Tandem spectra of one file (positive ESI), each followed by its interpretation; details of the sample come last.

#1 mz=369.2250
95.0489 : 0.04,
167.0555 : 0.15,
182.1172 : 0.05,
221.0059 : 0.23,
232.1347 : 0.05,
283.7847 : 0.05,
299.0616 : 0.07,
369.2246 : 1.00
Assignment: Best ion formula, uncertain: C18H34NaO6+. This ion alone may not settle the call. Retention time: 220 s.

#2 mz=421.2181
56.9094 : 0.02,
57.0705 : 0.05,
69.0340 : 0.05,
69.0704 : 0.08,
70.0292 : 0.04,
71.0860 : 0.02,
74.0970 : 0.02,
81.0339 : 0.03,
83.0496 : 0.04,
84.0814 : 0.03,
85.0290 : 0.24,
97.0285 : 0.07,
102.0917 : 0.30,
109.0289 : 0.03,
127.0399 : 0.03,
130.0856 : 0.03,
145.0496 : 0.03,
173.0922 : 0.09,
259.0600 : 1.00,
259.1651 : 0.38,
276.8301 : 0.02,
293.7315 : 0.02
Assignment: Precursor loses C6H10O5 to 259.1651. Fragments with one fitting formula: 173.0922 C7H13N2O3+, 102.0917 C5H12NO+, 97.0285 C5H5O2+, 85.0290 C4H5O2+, 69.0704 C5H9+, 57.0705 C4H9+. Retention time: 177 s.

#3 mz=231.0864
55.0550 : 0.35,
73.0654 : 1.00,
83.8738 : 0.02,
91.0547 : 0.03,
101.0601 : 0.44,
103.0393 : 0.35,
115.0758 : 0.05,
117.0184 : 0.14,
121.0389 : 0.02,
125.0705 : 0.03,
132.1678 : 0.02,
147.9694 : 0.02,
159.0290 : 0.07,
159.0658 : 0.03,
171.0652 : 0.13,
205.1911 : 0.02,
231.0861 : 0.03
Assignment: Best ion formula, uncertain: C10H15O6+. (p = 0.81). Retention time: 44 s.
Fragment ions: m/z 231.0861 C10H15O6+ (precursor); m/z 171.0652 C8H11O4+; m/z 159.0290 C6H7O5+; m/z 117.0184 C4H5O4+; m/z 115.0758 C6H11O2+; m/z 103.0393 C4H7O3+; m/z 101.0601 C5H9O2+; m/z 73.0654 C4H9O+; m/z 55.0550 C4H7+

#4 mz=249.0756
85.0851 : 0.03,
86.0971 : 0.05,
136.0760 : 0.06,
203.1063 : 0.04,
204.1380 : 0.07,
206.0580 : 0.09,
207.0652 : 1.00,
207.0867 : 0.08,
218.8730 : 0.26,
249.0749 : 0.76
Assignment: Best ion formula, uncertain: C13H13O5+. This ion alone may not settle the call. (p = 0.74). Retention time: 126 s.
Fragment ions: m/z 249.0749 C13H13O5+ (precursor); m/z 207.0652 C11H11O4+

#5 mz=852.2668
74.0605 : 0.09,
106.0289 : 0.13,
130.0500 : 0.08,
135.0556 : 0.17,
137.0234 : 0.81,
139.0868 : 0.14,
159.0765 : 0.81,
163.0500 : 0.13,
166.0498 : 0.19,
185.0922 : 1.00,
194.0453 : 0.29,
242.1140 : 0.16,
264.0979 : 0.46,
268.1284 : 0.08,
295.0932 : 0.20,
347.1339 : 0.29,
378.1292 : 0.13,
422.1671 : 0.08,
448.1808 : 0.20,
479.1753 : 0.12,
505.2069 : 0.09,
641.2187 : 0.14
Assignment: C38H42N7O16+; most likely C38H41N7O16 as [M+H]+. No structure assigned. (p = 0.74). Retention time: 180 s.
Fragment ions: m/z 347.1339 C15H23O9+; m/z 295.0932 C13H15N2O6+; m/z 264.0979 C12H14N3O4+; m/z 242.1140 C10H16N3O4+; m/z 194.0453 C9H8NO4+; m/z 185.0922 C8H13N2O3+; m/z 166.0498 C8H8NO3+; m/z 163.0500 C8H7N2O2+; m/z 159.0765 C6H11N2O3+; m/z 139.0868 C7H11N2O+; m/z 137.0234 C7H5O3+; m/z 135.0556 C7H7N2O+; m/z 130.0500 C5H8NO3+; m/z 106.0289 C6H4NO+; m/z 74.0605 C3H8NO+
Chance of each structure for C38H41N7O16 [M+H]+: 43% Bacillibactin E, CC1OC(=O)C(NC(=O)CNC(=O)c2cccc(O)c2O)C(C)OC(=O)C(NC(=O)CNC(=O)c2cccc(O)c2O)C(C)OC(=O)C1NC(=O)CNC(=O)c1cccnc1; 57% none of these

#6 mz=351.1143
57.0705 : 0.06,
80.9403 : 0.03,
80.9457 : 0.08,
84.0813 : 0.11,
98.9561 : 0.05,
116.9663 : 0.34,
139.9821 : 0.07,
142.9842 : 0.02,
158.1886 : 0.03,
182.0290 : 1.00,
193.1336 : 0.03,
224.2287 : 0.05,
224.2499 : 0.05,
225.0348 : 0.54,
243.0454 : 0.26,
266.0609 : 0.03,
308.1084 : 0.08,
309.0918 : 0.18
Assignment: Fragments with one fitting formula: 84.0813 C5H10N+, 57.0705 C4H9+. Retention time: 116 s.

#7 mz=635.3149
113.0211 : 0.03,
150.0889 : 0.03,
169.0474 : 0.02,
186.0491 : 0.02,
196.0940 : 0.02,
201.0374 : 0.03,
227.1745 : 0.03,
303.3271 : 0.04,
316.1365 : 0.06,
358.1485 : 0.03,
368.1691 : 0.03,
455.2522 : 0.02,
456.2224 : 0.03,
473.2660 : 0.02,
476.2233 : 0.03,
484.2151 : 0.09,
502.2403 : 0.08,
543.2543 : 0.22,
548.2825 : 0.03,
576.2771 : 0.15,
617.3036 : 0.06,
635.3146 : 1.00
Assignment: No confident match or formula. Retention time: 180 s.

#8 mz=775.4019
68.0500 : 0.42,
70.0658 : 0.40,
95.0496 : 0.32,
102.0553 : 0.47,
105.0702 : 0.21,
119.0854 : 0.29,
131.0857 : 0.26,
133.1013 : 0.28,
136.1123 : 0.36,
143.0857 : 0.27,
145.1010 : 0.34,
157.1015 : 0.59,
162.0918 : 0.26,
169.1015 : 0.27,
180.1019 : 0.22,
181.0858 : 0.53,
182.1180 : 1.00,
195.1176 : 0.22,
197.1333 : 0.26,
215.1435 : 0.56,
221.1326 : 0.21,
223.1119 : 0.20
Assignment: Fragments with one fitting formula: 169.1015 C13H13+, 157.1015 C12H13+, 145.1010 C11H13+, 143.0857 C11H11+, 136.1123 C9H14N+, 133.1013 C10H13+, 131.0857 C10H11+, 119.0854 C9H11+, 105.0702 C8H9+, 102.0553 C4H8NO2+, 95.0496 C6H7O+, 70.0658 C4H8N+, 68.0500 C4H6N+. Often a marker: 70.0658 (proline immonium); isomers are possible. Retention time: 223 s.

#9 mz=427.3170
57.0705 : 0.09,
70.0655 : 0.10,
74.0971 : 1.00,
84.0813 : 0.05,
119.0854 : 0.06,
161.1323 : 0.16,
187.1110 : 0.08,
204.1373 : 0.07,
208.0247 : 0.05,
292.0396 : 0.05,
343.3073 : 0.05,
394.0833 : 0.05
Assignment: Ranked ion formulas (unconfirmed): C23H43N2O5+ (score 0.72, explains 69%). If right, neutral C23H42N2O5, [M+H]+. Assuming C23H43N2O5+: fragment formulas: 161.1323 C12H17+, 119.0854 C9H11+, 84.0813 C5H10N+, 74.0971 C4H12N+, 70.0655 C4H8N+, 57.0705 C4H9+. Retention time: 225 s.

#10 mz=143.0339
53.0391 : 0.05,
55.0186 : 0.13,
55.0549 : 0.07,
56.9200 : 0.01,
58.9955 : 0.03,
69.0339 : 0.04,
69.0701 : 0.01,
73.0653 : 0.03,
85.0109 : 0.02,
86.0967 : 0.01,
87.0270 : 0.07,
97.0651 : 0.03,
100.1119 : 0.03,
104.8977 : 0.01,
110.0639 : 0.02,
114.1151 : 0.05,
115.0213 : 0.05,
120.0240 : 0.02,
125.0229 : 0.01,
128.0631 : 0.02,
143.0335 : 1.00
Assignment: Precursor loses H2O to 125.0229, C2H2O3 to 69.0339. Fragments with one fitting formula: 69.0339 C4H5O+, 55.0549 C4H7+, 53.0391 C4H5+. Retention time: 51 s.

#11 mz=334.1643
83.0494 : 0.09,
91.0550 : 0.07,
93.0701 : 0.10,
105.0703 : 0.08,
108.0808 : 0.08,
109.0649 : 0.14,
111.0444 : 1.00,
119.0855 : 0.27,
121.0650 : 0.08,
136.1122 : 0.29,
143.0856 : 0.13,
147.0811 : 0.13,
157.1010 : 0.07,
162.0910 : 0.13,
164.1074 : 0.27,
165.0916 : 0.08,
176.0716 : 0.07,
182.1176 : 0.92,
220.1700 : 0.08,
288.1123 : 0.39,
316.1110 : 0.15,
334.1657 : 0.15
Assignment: Fragments with one fitting formula: 165.0916 C10H13O2+, 164.1074 C10H14NO+, 157.1010 C12H13+, 143.0856 C11H11+, 136.1122 C9H14N+, 121.0650 C8H9O+, 119.0855 C9H11+, 111.0444 C6H7O2+, 109.0649 C7H9O+, 108.0808 C7H10N+, 105.0703 C8H9+, 93.0701 C7H9+, 83.0494 C5H7O+. Retention time: 179 s.

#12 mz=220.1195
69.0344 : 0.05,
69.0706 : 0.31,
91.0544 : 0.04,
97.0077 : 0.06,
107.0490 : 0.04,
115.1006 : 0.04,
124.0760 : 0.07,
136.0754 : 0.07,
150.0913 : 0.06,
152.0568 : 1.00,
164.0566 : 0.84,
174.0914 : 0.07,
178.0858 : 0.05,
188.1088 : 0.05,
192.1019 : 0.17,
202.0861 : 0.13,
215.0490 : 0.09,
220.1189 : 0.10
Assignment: Best ion formula, uncertain: C10H14N5O+. (p = 0.65). Retention time: 144 s.
Fragment ions: m/z 220.1189 C10H14N5O+ (precursor); m/z 202.0861 C10H10N4O+•; m/z 192.1019 C9H12N4O+•; m/z 164.0566 C6H6N5O+; m/z 152.0568 C5H6N5O+; m/z 136.0754 C8H10NO+; m/z 124.0760 C7H10NO+; m/z 107.0490 C7H7O+; m/z 69.0706 C5H9+; m/z 69.0344 C4H5O+
Chance of each structure for C10H13N5O [M+H]+: 13% 8-oxo-isopentenyladenine, CC(C)=CCNc1ncnc2[nH]c(=O)[nH]c12; 87% none of these

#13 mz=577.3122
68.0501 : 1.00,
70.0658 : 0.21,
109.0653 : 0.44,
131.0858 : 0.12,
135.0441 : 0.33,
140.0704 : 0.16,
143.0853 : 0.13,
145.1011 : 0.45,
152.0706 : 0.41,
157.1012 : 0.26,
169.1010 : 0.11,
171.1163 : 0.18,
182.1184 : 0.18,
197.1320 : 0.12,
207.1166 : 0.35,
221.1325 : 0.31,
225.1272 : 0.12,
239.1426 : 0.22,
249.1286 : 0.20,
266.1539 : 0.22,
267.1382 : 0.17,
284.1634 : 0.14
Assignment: Best ion formula, uncertain: C30H45N2O9+. (p = 0.72). Retention time: 181 s.
Fragment ions: m/z 267.1382 C18H19O2+; m/z 266.1539 C18H20NO+; m/z 249.1286 C18H17O+; m/z 239.1426 C17H19O+; m/z 225.1272 C16H17O+; m/z 221.1325 C17H17+; m/z 207.1166 C16H15+; m/z 197.1320 C15H17+; m/z 182.1184 C10H16NO2+; m/z 171.1163 C13H15+; m/z 169.1010 C13H13+; m/z 157.1012 C12H13+; m/z 152.0706 C8H10NO2+; m/z 145.1011 C11H13+; m/z 143.0853 C11H11+; m/z 140.0704 C7H10NO2+; m/z 135.0441 C8H7O2+; m/z 131.0858 C10H11+; m/z 109.0653 C7H9O+; m/z 70.0658 C4H8N+; m/z 68.0501 C4H6N+

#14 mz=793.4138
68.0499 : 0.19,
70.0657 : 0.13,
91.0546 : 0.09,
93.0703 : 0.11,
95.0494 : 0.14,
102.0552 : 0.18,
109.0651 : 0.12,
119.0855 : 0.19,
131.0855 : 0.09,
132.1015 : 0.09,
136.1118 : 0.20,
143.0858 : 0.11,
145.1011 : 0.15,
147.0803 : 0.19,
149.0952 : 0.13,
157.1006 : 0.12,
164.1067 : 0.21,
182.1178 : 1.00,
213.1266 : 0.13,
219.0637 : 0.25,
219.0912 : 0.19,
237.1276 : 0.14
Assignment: Fragments with one fitting formula: 145.1011 C11H13+, 143.0858 C11H11+, 136.1118 C9H14N+, 131.0855 C10H11+, 119.0855 C9H11+, 109.0651 C7H9O+, 102.0552 C4H8NO2+, 95.0494 C6H7O+, 93.0703 C7H9+, 91.0546 C7H7+, 70.0657 C4H8N+, 68.0499 C4H6N+. Retention time: 229 s.

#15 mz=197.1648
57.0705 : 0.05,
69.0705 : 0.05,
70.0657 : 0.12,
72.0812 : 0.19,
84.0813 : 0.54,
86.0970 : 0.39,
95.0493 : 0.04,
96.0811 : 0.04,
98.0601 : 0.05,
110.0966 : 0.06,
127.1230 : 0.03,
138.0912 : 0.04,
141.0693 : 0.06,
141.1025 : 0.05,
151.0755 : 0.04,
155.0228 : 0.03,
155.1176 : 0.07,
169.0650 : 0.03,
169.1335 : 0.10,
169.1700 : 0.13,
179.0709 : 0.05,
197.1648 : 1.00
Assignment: C11H21N2O+; most likely C11H20N2O as [M+H]+. No structure assigned. (p = 0.71). Retention time: 114 s.
Fragment ions: m/z 197.1648 C11H21N2O+ (precursor); m/z 169.1700 C10H21N2+; m/z 169.1335 C9H17N2O+; m/z 155.1176 C8H15N2O+; m/z 141.1025 C7H13N2O+; m/z 138.0912 C8H12NO+; m/z 127.1230 C7H15N2+; m/z 110.0966 C7H12N+; m/z 98.0601 C5H8NO+; m/z 96.0811 C6H10N+; m/z 95.0493 C6H7O+; m/z 86.0970 C5H12N+; m/z 84.0813 C5H10N+; m/z 72.0812 C4H10N+; m/z 70.0657 C4H8N+; m/z 69.0705 C5H9+; m/z 57.0705 C4H9+

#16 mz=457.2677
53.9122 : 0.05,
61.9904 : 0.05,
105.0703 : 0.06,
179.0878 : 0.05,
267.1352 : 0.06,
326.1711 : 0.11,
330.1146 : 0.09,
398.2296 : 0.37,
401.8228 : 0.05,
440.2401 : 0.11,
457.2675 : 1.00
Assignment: Ranked ion formulas (unconfirmed): C24H38N2NaO5+ (score 0.17, explains 48%). Fragments with one fitting formula: 105.0703 C8H9+. Retention time: 236 s.

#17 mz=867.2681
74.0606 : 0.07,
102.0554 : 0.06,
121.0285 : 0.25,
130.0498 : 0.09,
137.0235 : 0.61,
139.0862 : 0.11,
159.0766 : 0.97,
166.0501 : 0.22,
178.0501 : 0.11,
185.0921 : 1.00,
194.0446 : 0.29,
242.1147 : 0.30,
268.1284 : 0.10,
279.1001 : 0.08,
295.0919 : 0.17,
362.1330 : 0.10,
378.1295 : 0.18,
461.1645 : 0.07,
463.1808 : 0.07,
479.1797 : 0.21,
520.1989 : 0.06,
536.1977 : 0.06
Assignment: Best ion formula, uncertain: C39H43N6O17+. (p = 0.60). Retention time: 243 s.
Fragment ions: m/z 536.1977 C22H34NO14+; m/z 279.1001 C14H11N6O+; m/z 268.1284 C10H16N6O3+•; m/z 242.1147 C10H16N3O4+; m/z 194.0446 C9H8NO4+; m/z 185.0921 C8H13N2O3+; m/z 178.0501 C9H8NO3+; m/z 166.0501 C8H8NO3+; m/z 159.0766 C6H11N2O3+; m/z 139.0862 C7H11N2O+; m/z 137.0235 C7H5O3+; m/z 130.0498 C5H8NO3+; m/z 121.0285 C7H5O2+; m/z 102.0554 C4H8NO2+; m/z 74.0606 C3H8NO+
Chance of each structure for C39H42N6O17 [M+H]+: 6% CC1OC(=O)C(NC(=O)CNC(=O)c2cccc(O)c2O)C(C)OC(=O)C(NC(=O)CNC(=O)c2cccc(O)c2O)C(C)OC(=O)C1NC(=O)CNC(=O)c1ccccc1O (in silico); 6% CC=C(NC(=O)CNC(=O)c1cccc(O)c1O)C(=O)OC(C)C(NC(=O)CNC(=O)c1cccc(O)c1O)C(=O)OC(C)C(NC(=O)CNC(=O)c1ccccc1O)C(=O)O (in silico); 88% none of these

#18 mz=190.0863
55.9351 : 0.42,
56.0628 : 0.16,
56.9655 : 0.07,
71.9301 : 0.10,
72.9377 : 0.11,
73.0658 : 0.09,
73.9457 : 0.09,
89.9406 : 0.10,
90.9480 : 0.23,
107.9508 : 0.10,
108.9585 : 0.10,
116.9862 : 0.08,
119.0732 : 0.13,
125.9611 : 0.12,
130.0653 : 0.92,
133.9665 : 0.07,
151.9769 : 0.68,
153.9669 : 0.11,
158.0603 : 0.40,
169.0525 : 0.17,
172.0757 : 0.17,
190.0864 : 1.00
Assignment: C11H12NO2+; most likely C11H11NO2 as [M+H]+. No structure assigned. Retention time: 19 s.

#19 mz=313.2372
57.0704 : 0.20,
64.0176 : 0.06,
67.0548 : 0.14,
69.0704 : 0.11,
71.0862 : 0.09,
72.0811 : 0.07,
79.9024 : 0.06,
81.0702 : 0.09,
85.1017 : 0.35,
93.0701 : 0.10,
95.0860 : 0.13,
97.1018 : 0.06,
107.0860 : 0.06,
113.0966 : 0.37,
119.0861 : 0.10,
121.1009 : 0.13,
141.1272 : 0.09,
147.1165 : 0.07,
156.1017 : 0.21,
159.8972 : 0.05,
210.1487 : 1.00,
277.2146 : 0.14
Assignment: Best ion formula, uncertain: C18H33O4+. (p = 0.74). Retention time: 227 s.
Fragment ions: m/z 147.1165 C11H15+; m/z 141.1272 C9H17O+; m/z 121.1009 C9H13+; m/z 119.0861 C9H11+; m/z 113.0966 C7H13O+; m/z 107.0860 C8H11+; m/z 97.1018 C7H13+; m/z 95.0860 C7H11+; m/z 93.0701 C7H9+; m/z 85.1017 C6H13+; m/z 81.0702 C6H9+; m/z 71.0862 C5H11+; m/z 69.0704 C5H9+; m/z 67.0548 C5H7+; m/z 57.0704 C4H9+

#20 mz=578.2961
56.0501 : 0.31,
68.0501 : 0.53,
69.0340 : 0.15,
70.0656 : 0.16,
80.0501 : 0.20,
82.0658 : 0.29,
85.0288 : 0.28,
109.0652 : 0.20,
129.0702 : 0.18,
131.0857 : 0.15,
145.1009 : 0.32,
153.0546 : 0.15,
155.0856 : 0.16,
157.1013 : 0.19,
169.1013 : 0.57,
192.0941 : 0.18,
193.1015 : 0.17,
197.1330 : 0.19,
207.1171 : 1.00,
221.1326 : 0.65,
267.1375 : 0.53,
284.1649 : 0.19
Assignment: Best ion formula, uncertain: C30H44NO10+. (p = 0.77). Retention time: 225 s.
Fragment ions: m/z 284.1649 C18H22NO2+; m/z 267.1375 C18H19O2+; m/z 221.1326 C17H17+; m/z 207.1171 C16H15+; m/z 197.1330 C15H17+; m/z 193.1015 C15H13+; m/z 192.0941 C15H12+•; m/z 169.1013 C13H13+; m/z 157.1013 C12H13+; m/z 155.0856 C12H11+; m/z 153.0546 C8H9O3+; m/z 145.1009 C11H13+; m/z 131.0857 C10H11+; m/z 129.0702 C10H9+; m/z 109.0652 C7H9O+; m/z 85.0288 C4H5O2+; m/z 69.0340 C4H5O+

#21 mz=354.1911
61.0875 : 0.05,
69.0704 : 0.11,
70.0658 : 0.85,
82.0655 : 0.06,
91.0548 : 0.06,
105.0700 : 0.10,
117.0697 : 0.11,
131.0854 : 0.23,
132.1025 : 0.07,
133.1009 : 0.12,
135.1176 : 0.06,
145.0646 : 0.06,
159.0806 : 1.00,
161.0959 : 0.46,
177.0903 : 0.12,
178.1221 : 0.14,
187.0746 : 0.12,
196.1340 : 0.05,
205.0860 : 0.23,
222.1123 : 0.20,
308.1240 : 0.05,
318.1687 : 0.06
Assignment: C18H28NO6+; most likely C18H27NO6 as [M+H]+. No structure assigned. (p = 0.72). Retention time: 211 s.
Fragment ions: m/z 222.1123 C12H16NO3+; m/z 205.0860 C12H13O3+; m/z 196.1340 C11H18NO2+; m/z 178.1221 C11H16NO+; m/z 161.0959 C11H13O+; m/z 159.0806 C11H11O+; m/z 145.0646 C10H9O+; m/z 135.1176 C10H15+; m/z 133.1009 C10H13+; m/z 132.1025 C6H14NO2+; m/z 131.0854 C10H11+; m/z 117.0697 C9H9+; m/z 105.0700 C8H9+; m/z 91.0548 C7H7+; m/z 82.0655 C5H8N+; m/z 70.0658 C4H8N+; m/z 69.0704 C5H9+

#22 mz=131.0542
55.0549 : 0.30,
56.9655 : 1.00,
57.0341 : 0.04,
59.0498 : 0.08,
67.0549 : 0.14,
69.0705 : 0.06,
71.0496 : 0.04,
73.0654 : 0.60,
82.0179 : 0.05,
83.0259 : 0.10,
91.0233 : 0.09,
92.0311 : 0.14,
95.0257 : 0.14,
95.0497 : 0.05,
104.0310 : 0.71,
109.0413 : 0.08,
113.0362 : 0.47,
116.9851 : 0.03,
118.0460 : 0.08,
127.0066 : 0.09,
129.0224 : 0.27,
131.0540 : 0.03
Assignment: Fragments with one fitting formula: 73.0654 C4H9O+, 69.0705 C5H9+, 67.0549 C5H7+, 59.0498 C3H7O+. Retention time: 19 s.

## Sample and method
Listed for the study as a whole: Botrytis cinerea, Bacillus subtilis
Acquired on: Q Exactive HF
Method: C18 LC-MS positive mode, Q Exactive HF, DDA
Project: Botrytis-Bacillus - Interaction
